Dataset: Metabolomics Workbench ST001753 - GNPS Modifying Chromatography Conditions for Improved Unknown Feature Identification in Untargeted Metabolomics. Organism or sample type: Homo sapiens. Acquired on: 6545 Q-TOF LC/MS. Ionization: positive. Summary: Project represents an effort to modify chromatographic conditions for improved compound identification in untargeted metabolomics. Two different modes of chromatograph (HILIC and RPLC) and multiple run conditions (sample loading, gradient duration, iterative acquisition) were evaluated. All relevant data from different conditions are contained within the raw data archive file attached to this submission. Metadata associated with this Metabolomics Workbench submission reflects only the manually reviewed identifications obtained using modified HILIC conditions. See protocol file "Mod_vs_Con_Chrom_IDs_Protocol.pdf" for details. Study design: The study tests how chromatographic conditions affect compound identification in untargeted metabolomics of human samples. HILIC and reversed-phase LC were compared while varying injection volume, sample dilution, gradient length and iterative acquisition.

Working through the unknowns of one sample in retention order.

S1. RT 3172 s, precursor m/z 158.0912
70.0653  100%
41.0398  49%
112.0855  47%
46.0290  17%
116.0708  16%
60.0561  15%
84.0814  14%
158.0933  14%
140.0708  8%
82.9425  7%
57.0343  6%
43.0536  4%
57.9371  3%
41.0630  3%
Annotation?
Tentative composition C6H12N3O2+. A better scan would help confirm this. Estimated probability 0.66.

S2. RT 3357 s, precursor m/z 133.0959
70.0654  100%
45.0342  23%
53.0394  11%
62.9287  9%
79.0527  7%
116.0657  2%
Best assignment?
Ion C5H13N2O2+, likely [M+H]+ of C5H12N2O2; structure open. Likely class: Carboxylic acids and derivatives. Estimated probability 0.86.
Candidates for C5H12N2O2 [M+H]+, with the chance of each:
Ornithine, NCCCC(N)C(=O)O: 43%
2-(1-aminoethylamino)propanoic acid, CC(N)NC(C)C(=O)O: 12%
2-(2-aminoethylamino)propanoic acid, CC(NCCN)C(=O)O: 3%
none of these: 42%

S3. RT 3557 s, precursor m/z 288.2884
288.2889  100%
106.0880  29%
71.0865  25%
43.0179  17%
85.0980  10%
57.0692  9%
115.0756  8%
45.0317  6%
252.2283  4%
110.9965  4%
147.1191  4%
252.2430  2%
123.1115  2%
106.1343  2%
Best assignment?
Tentative composition C17H38NO2+.

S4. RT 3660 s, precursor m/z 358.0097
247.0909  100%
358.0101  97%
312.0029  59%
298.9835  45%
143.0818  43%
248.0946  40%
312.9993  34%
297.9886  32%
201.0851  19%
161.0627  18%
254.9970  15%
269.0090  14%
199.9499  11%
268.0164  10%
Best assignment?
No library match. Formula: undetermined. Neutral losses: C2H4O2 to 297.9886.

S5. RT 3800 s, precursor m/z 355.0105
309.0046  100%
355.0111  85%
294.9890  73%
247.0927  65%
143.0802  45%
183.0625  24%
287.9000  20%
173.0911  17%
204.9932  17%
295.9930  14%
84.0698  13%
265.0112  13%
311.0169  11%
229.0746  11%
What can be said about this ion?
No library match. Formula: undetermined. Neutral losses: CH2O2 to 309.0046, C2H4O2 to 294.9890.

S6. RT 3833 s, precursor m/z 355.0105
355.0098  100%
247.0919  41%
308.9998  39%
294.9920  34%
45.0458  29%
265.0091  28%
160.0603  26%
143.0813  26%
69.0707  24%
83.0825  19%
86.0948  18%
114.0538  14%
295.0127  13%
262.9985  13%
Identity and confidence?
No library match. Formula: undetermined. Low-mass fragments fit 143.0813 C6H11N2O2+, 69.0707 C5H9+.

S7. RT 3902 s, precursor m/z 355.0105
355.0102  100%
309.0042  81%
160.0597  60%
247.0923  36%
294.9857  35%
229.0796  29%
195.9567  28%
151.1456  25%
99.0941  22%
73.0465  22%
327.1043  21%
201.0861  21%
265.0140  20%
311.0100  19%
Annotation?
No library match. Formula: undetermined. Neutral losses: CH2O2 to 309.0042.

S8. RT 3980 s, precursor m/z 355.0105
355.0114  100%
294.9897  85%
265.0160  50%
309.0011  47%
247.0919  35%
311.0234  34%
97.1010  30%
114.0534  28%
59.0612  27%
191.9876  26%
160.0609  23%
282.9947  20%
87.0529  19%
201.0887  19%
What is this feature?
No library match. Formula: undetermined. Neutral losses: C2H4O2 to 294.9897. Low-mass fragments fit 97.1010 C7H13+, 59.0612 C2H7N2+.

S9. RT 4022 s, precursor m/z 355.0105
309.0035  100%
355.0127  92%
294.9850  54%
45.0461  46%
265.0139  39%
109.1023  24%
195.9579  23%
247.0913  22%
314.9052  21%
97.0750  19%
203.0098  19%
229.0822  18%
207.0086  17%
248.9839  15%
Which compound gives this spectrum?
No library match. Formula: undetermined.

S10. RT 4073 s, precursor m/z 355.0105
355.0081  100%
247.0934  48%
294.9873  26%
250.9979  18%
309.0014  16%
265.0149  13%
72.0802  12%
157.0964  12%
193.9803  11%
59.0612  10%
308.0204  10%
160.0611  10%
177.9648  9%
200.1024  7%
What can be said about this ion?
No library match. Formula: undetermined. Low-mass fragments fit 72.0802 C4H10N+, 59.0612 C2H7N2+.

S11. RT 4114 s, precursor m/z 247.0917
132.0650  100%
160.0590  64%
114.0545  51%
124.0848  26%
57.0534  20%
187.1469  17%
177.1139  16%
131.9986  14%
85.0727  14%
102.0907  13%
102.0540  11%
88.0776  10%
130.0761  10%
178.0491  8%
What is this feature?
Composition C9H15N2O6+; not identified further.

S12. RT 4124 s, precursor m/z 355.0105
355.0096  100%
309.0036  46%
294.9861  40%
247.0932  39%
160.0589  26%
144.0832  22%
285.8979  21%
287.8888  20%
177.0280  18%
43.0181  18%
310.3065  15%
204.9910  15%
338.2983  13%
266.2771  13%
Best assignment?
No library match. Formula: undetermined. Low-mass fragments fit 43.0181 C2H3O+.

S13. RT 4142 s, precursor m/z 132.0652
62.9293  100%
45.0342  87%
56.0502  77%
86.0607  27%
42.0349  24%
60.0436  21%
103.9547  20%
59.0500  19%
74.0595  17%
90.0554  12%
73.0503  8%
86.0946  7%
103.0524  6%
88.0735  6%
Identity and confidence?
Ion C5H10NO3+, likely [M+H]+ of C5H9NO3; structure open. Estimated probability 0.91.
Candidates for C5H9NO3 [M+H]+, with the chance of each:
3-(2-hydroxyethyl)-1,3-oxazolidin-5-one, O=C1CN(CCO)CO1: 8%
3-(2-hydroxyethyl)-1,3-oxazolidin-4-one, O=C1COCN1CCO: 5%
none of these: 87%

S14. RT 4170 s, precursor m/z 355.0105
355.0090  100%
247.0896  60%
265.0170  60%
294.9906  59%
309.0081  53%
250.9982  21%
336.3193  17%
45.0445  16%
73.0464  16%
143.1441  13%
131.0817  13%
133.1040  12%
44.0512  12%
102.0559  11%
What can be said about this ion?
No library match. Formula: undetermined. Neutral losses: C2H4O2 to 294.9906.

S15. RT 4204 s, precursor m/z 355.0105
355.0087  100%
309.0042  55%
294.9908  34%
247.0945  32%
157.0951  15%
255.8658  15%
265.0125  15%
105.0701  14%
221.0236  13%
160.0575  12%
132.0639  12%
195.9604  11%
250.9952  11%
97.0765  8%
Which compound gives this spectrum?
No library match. Formula: undetermined. Neutral losses: CH2O2 to 309.0042, C2H4O2 to 294.9908. Low-mass fragments fit 105.0701 C8H9+, 97.0765 C5H9N2+.

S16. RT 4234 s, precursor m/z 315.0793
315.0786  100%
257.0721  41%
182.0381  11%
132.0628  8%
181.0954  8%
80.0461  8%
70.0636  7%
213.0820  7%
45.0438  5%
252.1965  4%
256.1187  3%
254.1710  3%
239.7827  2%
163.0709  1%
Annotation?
Tentative composition C10H16N2NaO8+.

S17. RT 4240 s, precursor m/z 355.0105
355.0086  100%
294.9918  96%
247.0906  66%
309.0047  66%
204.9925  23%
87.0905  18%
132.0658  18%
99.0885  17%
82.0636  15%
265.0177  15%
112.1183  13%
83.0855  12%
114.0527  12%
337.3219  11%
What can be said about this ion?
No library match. Formula: undetermined. Neutral losses: CH2O2 to 309.0047. Low-mass fragments fit 132.0658 C5H10NO3+, 87.0905 C4H11N2+, 83.0855 C6H11+.

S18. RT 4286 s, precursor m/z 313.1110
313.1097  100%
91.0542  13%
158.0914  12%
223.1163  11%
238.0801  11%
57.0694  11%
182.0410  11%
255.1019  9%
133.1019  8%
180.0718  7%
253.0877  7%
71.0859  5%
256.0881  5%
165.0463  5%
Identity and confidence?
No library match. Formula: undetermined. Neutral losses: C2H5NO2 to 238.0801. Low-mass fragments fit 158.0914 C6H12N3O2+, 91.0542 C7H7+, 57.0694 C4H9+. Often a marker: 91.0542 (benzyl or tropylium); isomers are possible.

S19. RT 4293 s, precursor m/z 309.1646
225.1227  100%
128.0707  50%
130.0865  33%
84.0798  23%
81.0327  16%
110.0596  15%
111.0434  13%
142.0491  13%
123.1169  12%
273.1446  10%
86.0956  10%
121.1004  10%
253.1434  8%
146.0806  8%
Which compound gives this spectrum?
Tentatively fructosyl-lysine, NC(CCCCNCC(=O)C(O)C(O)C(O)CO)C(=O)O (C12H24N2O7, [M+H]+). Likely class: Carboxylic acids and derivatives. Estimated probability 0.58.
Candidates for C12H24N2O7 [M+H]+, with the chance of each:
fructosyl-lysine, NC(CCCCNCC(=O)C(O)C(O)C(O)CO)C(=O)O: 58%
NC(CCCCNCC1(O)OCC(O)C(O)C1O)C(=O)O: 5%
none of these: 37%

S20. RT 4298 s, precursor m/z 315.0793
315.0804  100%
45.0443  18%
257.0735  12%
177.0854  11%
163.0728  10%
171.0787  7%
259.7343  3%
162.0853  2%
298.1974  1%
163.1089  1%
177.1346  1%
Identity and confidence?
Tentatively EDTA, O=C(O)CN(CCN(CC(=O)O)CC(=O)O)CC(=O)O (C10H16N2O8, [M+Na]+). Likely class: Carboxylic acids and derivatives. Estimated probability 0.66.
Candidates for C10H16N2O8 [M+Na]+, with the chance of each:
EDTA, O=C(O)CN(CCN(CC(=O)O)CC(=O)O)CC(=O)O: 66%
none of these: 34%

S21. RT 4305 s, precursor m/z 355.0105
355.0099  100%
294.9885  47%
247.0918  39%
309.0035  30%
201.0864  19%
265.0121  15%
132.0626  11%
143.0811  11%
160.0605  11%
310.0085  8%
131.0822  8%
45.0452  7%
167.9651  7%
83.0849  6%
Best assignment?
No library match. Formula: undetermined. Neutral losses: C2H4O2 to 294.9885. Low-mass fragments fit 143.0811 C6H11N2O2+, 83.0849 C6H11+.

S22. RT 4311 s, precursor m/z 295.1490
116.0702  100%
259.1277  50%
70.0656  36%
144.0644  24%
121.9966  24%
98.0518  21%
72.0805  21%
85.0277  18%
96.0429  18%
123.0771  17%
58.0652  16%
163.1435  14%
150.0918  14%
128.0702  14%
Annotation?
Ion C11H23N2O7+, likely [M+H]+ of C11H22N2O7; structure open. Estimated probability 0.70.

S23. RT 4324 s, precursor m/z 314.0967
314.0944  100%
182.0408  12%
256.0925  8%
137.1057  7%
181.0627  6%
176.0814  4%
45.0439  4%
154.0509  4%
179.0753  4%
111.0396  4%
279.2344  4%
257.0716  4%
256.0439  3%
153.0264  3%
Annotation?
Tentative composition C10H17N3NaO7+. This ion alone may not settle the call. Estimated probability 0.63.

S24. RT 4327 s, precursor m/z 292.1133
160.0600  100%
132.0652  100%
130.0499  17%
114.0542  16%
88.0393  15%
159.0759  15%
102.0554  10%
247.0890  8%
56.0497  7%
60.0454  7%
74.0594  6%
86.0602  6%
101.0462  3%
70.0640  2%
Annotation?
[M+H]+ of C10H17N3O7; a weak lead is NC(=O)CN(CCN(CC(=O)O)CC(=O)O)CC(=O)O or something close to it. Likely class: Carboxylic acids and derivatives. Estimated probability 0.51.
Candidates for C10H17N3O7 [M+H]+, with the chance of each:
NC(=O)CN(CCN(CC(=O)O)CC(=O)O)CC(=O)O: 40%
none of these: 60%

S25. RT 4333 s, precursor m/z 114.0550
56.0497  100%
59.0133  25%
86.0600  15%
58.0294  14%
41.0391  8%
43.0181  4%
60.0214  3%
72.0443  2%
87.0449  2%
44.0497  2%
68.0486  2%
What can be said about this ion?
Ion C5H8NO2+, likely [M+H]+ of C5H7NO2; structure open. Estimated probability 0.87.
Candidates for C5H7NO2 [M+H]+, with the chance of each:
N-Methylsuccinimide, CN1C(=O)CCC1=O: 18%
2-ethylidene-1,3-oxazolidin-4-one, CC=C1NC(=O)CO1: 3%
none of these: 79%

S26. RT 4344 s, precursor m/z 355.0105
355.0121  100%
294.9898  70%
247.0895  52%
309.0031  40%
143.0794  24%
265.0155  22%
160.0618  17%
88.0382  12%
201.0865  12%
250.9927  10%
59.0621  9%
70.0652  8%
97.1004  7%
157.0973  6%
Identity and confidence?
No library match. Formula: undetermined. Neutral losses: C2H4O2 to 294.9898. Low-mass fragments fit 97.1004 C7H13+, 88.0382 C3H6NO2+, 70.0652 C4H8N+.

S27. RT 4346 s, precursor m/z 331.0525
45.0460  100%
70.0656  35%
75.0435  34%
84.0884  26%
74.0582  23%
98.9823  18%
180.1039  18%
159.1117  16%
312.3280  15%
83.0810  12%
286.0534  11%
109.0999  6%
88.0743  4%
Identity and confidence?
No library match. Formula: undetermined. Low-mass fragments fit 75.0435 C3H7O2+, 70.0656 C4H8N+. Often a marker: 70.0656 (proline immonium); isomers are possible.

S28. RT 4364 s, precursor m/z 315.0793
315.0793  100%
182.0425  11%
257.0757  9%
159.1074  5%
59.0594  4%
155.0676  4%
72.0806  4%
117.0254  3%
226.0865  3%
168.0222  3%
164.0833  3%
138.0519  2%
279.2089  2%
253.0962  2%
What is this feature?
Tentatively EDTA, O=C(O)CN(CCN(CC(=O)O)CC(=O)O)CC(=O)O (C10H16N2O8, [M+Na]+). Likely class: Carboxylic acids and derivatives. Estimated probability 0.58.
Candidates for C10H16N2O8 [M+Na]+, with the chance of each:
EDTA, O=C(O)CN(CCN(CC(=O)O)CC(=O)O)CC(=O)O: 58%
none of these: 42%

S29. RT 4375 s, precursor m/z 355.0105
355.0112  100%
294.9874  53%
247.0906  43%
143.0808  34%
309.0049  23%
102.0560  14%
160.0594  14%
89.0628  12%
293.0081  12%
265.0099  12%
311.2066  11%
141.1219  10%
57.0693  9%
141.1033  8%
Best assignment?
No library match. Formula: undetermined. Neutral losses: CH2O2 to 309.0049. Low-mass fragments fit 143.0808 C6H11N2O2+, 57.0693 C4H9+.
